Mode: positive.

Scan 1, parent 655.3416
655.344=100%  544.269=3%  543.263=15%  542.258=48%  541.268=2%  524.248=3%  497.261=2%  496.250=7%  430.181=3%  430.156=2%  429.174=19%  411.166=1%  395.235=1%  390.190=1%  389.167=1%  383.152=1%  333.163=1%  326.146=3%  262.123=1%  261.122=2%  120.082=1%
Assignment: Ion C31H48N6NaO8+, likely [M+Na]+ of C31H48N6O8; structure open. Class: Polypeptides. Another ion of the same compound would help confirm this. It comes off at 4.2 min.

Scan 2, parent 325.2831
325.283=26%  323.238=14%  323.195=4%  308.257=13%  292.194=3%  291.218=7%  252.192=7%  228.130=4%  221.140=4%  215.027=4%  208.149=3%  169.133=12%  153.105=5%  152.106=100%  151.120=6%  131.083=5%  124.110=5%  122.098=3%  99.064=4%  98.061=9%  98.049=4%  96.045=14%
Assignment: Mass differences fit NH3 to 308.257. Ion C19H37N2O2+, likely [M+H]+ of C19H36N2O2; structure open. It comes off at 4.5 min.

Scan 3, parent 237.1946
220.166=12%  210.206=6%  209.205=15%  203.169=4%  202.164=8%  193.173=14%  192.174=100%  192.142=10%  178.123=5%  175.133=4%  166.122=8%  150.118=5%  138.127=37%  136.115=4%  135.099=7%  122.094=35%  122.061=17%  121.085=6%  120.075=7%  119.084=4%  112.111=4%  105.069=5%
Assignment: Mass differences fit CH3NO to 192.174. Ion C14H25N2O+, likely [M+H]+ of C14H24N2O; structure open. It comes off at 4.0 min.

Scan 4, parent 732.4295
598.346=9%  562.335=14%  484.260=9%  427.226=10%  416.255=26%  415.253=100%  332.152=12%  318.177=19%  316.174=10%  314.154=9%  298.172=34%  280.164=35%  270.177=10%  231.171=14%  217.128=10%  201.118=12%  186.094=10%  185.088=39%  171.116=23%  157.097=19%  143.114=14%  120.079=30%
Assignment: Ion C36H58N7O9+, likely [M+H]+ of C36H57N7O9; structure open. It comes off at 3.7 min.

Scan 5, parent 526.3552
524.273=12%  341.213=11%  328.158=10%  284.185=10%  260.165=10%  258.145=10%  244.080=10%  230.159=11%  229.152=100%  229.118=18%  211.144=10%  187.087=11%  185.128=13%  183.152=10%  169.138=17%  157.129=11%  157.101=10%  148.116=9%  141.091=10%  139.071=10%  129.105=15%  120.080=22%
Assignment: Low-mass fragments fit 157.101 C12H13+, 120.080 C8H10N+. It comes off at 3.8 min.

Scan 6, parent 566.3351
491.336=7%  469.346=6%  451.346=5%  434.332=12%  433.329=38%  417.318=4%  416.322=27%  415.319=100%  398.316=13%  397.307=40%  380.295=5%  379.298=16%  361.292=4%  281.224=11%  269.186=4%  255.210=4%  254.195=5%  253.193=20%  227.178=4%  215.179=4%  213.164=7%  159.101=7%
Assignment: [M+NH4]+ of C27H48O9S; a weak lead is 5beta-scymnol sulfate, CC(CCC(O)C(CO)COS(=O)(=O)O)C1CCC2C3C(O)CC4CC(O)CCC4(C)C3CC(O)C12C or something close to it. Class: Steroids and steroid derivatives. It comes off at 4.4 min.
Candidates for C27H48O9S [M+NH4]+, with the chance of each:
- 5beta-scymnol sulfate, CC(CCC(O)C(CO)COS(=O)(=O)O)C1CCC2C3C(O)CC4CC(O)CCC4(C)C3CC(O)C12C (18%)
- not listed (82%)

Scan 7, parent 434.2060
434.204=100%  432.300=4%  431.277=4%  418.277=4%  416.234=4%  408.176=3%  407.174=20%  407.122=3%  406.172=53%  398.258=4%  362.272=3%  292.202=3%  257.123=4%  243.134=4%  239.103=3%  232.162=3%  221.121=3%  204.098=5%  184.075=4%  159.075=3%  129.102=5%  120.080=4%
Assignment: Mass differences fit C2H4 to 406.172. Low-mass fragments fit 120.080 C8H10N+. It comes off at 4.4 min.

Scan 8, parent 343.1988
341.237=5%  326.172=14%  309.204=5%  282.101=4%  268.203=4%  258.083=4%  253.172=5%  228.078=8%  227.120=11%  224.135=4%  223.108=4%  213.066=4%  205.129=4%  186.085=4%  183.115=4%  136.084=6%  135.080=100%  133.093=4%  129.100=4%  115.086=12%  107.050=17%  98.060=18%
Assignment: Mass differences fit NH3 to 326.172. Best ion formula, uncertain: C20H27N2O3+. It comes off at 3.8 min.

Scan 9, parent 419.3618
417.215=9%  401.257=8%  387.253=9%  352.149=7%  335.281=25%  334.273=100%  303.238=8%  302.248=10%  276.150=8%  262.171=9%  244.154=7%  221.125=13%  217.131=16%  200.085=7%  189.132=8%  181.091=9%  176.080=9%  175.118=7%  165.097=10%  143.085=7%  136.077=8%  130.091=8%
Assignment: Best ion formula, uncertain: C26H47N2O2+. It comes off at 4.1 min.

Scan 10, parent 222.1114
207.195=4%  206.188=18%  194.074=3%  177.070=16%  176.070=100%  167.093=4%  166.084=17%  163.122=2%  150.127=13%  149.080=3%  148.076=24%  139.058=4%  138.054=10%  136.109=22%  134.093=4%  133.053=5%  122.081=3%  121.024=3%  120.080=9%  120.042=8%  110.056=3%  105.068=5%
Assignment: Mass differences fit C2H6O to 176.070. Ion C12H16NO3+, likely [M+H]+ of C12H15NO3; structure open. This scan alone may not settle the call. It comes off at 4.3 min.

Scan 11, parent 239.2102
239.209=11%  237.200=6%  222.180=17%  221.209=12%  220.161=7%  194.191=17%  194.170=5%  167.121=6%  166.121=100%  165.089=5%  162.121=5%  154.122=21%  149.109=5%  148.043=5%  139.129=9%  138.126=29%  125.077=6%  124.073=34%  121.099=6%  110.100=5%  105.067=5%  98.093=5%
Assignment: Ion C14H27N2O+, likely [M+H]+ of C14H26N2O; structure open. It comes off at 3.8 min.

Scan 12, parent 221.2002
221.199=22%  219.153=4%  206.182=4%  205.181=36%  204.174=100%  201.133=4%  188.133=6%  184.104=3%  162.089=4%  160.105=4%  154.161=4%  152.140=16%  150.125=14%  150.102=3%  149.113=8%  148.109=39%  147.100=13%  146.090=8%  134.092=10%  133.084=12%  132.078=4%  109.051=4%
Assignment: Mass differences fit NH3 to 204.174. It comes off at 4.0 min.

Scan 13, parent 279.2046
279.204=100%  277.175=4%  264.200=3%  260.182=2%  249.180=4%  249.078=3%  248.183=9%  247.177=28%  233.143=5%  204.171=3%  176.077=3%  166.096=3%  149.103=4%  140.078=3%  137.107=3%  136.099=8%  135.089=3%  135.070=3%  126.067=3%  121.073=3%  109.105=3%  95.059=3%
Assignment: Mass differences fit CH4O to 247.177. Low-mass fragments fit 137.107 C8H13N2+, 95.059 C5H7N2+. It comes off at 3.8 min.

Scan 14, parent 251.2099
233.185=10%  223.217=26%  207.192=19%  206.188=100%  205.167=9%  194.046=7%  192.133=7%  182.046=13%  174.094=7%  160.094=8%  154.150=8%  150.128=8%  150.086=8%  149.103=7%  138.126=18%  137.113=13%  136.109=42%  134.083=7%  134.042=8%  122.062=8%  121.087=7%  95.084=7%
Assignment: Mass differences fit CH3NO to 206.188. Low-mass fragments fit 150.128 C10H16N+. It comes off at 4.2 min.

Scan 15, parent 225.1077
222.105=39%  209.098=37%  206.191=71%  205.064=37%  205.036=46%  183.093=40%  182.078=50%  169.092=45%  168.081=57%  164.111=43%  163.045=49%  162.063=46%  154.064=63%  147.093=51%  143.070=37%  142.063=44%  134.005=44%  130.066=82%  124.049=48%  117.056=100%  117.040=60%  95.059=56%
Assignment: Composition C10H18NaO4+; not identified further. Another ion of the same compound would help confirm this. It comes off at 4.2 min.

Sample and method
Source given for the study: animalia
Acquired on: maXis
Preparation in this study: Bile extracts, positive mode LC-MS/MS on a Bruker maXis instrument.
Material: intestine
Method: positive mode LC-MS/MS, maXis
Study: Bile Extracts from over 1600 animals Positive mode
